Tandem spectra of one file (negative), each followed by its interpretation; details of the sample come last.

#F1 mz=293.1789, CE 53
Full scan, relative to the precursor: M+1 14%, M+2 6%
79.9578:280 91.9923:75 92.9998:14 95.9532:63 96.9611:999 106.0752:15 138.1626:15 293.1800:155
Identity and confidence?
[M-H]- of C14H30O4S; a weak lead is Myristyl sulfate, CCCCCCCCCCCCCCOS(=O)(=O)O or something close to it. A better scan would help confirm this. Eluted at 48 s.
Structure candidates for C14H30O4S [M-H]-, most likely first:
Myristyl sulfate, CCCCCCCCCCCCCCOS(=O)(=O)O: 0.42
sodium-tetradecyl-sulfate, CCCCC(CC)CCC(CC(C)C)OS(=O)(=O)O: 0.13
7-methyltridecyl hydrogen sulfate, CCCCCCC(C)CCCCCCOS(=O)(=O)O: 0.06
5-methyltridecyl hydrogen sulfate, CCCCCCCCC(C)CCCCOS(=O)(=O)O: 0.04
6-methyltridecyl hydrogen sulfate, CCCCCCCC(C)CCCCCOS(=O)(=O)O: 0.04
something else: 0.31
Assigned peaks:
96.9611 = HO4S-
293.1800 = C14H29O4S- precursor

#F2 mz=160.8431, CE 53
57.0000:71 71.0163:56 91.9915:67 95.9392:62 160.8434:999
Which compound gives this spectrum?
Likely inorganic or metal-containing ion. A better scan would help confirm this. Eluted at 31 s.

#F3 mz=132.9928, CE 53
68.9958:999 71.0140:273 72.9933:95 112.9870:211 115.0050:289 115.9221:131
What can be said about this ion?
Fragments with one fitting formula: 71.0140 C3H3O2-. The spectrum may be mixed. Eluted at 38 s.

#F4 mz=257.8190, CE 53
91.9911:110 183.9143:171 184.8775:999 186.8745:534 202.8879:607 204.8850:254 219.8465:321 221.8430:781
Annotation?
Likely inorganic or metal-containing ion. Eluted at 32 s.

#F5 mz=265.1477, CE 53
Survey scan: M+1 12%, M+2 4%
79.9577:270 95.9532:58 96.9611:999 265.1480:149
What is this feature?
Likely inorganic or metal-containing ion. A better scan would help confirm this. Eluted at 51 s.

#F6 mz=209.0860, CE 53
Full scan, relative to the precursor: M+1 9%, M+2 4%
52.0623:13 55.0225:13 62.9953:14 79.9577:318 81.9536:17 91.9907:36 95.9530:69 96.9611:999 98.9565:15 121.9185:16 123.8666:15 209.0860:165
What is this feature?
Likely inorganic or metal-containing ion. Eluted at 54 s.

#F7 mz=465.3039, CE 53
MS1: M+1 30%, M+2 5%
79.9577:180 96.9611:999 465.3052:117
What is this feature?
Likely cholesterol sulfate, CC(C)CCCC(C)C1CCC2C3CC=C4CC(OS(=O)(=O)O)CCC4(C)C3CCC12C or a close isomer (C27H46O4S, [M-H]-). A better scan would help confirm this. Eluted at 47 s.
Structure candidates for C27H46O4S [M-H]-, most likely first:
cholesterol sulfate, CC(C)CCCC(C)C1CCC2C3CC=C4CC(OS(=O)(=O)O)CCC4(C)C3CCC12C: 0.38
5a-cholest-7-en-3b-ol sulfate, CC(C)CCCC(C)C1CCC2C3=CCC4CC(OS(=O)(=O)O)CCC4(C)C3CCC21C: 0.11
something else: 0.51
Assigned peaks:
96.9611 = HO4S-
465.3052 = C27H45O4S- precursor

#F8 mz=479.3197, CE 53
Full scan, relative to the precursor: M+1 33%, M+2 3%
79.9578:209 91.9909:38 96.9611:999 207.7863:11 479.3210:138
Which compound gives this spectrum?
C28H47O4S-; most likely C28H48O4S as [M-H]-. No structure assigned. Likely class: Steroids and steroid derivatives. Eluted at 51 s.
Assigned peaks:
96.9611 = HO4S-
479.3210 = C28H47O4S- precursor

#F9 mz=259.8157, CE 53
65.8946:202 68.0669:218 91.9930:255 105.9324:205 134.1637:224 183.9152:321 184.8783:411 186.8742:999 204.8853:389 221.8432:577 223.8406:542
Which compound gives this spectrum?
Likely inorganic or metal-containing ion. Eluted at 42 s.

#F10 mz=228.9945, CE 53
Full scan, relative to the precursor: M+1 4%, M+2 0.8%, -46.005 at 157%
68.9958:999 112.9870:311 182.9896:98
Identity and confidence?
Composition C4H3F6O4-; not identified further. Eluted at 51 s.
Assigned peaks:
68.9958 = CF3-
182.9896 = C3HF6O2- (loss of CH2O2)

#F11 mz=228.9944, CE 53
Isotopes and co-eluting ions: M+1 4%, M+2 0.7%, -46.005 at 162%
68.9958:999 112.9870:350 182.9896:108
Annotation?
Composition C4H3F6O4-; not identified further. Likely class: Organooxygen compounds. Eluted at 28 s.
Assigned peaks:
68.9958 = CF3-
182.9896 = C3HF6O2- (loss of CH2O2)

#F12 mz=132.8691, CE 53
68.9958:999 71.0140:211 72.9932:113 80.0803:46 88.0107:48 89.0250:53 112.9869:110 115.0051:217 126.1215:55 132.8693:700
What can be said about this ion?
Unknown. The spectrum may be mixed. Eluted at 37 s.

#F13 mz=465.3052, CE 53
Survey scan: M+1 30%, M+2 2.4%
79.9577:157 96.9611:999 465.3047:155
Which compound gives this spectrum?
Likely cholesterol sulfate, CC(C)CCCC(C)C1CCC2C3CC=C4CC(OS(=O)(=O)O)CCC4(C)C3CCC12C or a close isomer (C27H46O4S, [M-H]-). Likely class: Steroids and steroid derivatives. A better scan would help confirm this. Eluted at 51 s.
Structure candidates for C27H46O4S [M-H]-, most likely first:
cholesterol sulfate, CC(C)CCCC(C)C1CCC2C3CC=C4CC(OS(=O)(=O)O)CCC4(C)C3CCC12C: 0.38
5a-cholest-7-en-3b-ol sulfate, CC(C)CCCC(C)C1CCC2C3=CCC4CC(OS(=O)(=O)O)CCC4(C)C3CCC21C: 0.11
something else: 0.51
Assigned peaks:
96.9611 = HO4S-
465.3047 = C27H45O4S- precursor

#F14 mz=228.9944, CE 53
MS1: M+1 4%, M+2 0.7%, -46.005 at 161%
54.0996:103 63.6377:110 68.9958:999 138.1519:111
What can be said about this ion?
Composition C4H3F6O4-; not identified further. A better scan would help confirm this. Eluted at 25 s.
Assigned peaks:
68.9958 = CF3-

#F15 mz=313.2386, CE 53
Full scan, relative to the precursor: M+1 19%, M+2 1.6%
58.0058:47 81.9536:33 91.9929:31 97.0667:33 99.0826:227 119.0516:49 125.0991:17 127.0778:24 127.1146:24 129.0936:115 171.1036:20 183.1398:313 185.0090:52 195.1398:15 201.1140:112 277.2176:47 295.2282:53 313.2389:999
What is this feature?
Composition C18H33O4-; not identified further. Likely class: Fatty Acyls. A better scan would help confirm this. Eluted at 57 s.
Assigned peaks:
97.0667 = C6H9O-
99.0826 = C6H11O-
171.1036 = C9H15O3-
183.1398 = C11H19O2-
195.1398 = C12H19O2-
201.1140 = C10H17O4-
277.2176 = C18H29O2- (loss of 2 H2O)
295.2282 = C18H31O3- (loss of H2O)
313.2389 = C18H33O4- precursor

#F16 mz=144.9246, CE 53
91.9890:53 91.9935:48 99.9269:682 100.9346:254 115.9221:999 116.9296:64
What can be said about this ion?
Likely inorganic or metal-containing ion. Eluted at 32 s.

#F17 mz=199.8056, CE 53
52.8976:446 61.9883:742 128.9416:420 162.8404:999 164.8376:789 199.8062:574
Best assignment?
Likely inorganic or metal-containing ion. Eluted at 41 s.

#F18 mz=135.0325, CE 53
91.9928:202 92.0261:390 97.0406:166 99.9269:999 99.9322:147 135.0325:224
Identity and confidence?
Precursor loses HNCO to 92.0261. The spectrum may be mixed. Eluted at 32 s.

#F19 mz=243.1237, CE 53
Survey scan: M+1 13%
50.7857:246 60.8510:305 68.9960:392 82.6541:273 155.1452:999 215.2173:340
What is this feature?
Ion formula probably C12H19O5-. Some main peaks are unassigned, so the spectrum may be mixed. Eluted at 45 s.

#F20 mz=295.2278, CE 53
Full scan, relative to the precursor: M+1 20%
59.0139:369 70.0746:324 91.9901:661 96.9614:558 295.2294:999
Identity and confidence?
Ion formula probably C18H31O3-. Eluted at 58 s.

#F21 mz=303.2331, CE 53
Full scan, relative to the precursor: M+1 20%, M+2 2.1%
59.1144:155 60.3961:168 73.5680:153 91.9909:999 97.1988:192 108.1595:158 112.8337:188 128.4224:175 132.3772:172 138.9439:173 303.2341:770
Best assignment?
Ion formula probably C20H31O2-. A better scan would help confirm this. Eluted at 54 s.

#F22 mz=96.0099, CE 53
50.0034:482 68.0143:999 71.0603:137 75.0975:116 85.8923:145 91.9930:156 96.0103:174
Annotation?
Precursor loses CO to 68.0143, CH2O2 to 50.0034. Fragments with one fitting formula: 68.0143 C3H2NO-. Eluted at 25 s.

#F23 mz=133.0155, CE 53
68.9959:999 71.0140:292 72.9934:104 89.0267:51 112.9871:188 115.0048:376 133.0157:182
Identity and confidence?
Ion formula probably C5HN4O-. A better scan would help confirm this. The spectrum may be mixed. Eluted at 37 s.

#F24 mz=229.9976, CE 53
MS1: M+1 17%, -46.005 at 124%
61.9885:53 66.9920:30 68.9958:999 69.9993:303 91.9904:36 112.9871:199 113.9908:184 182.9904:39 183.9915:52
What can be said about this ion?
Ion formula probably C4H3F6O4-. The selected precursor is its M+1 isotope peak. Eluted at 34 s.

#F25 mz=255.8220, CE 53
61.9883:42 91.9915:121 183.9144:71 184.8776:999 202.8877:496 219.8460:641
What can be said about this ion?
Likely inorganic or metal-containing ion. Eluted at 32 s.

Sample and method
Instrument: Thermo Q Exactive Orbitrap
Run details: run type: pooled QC; sample source: Quality Control; treatment group: Quality Control; chromatography: HILIC; Merck SeQuant ZIC-HILIC (150 x 2.1 mm, 5 µm); material: Duodenum
Dataset: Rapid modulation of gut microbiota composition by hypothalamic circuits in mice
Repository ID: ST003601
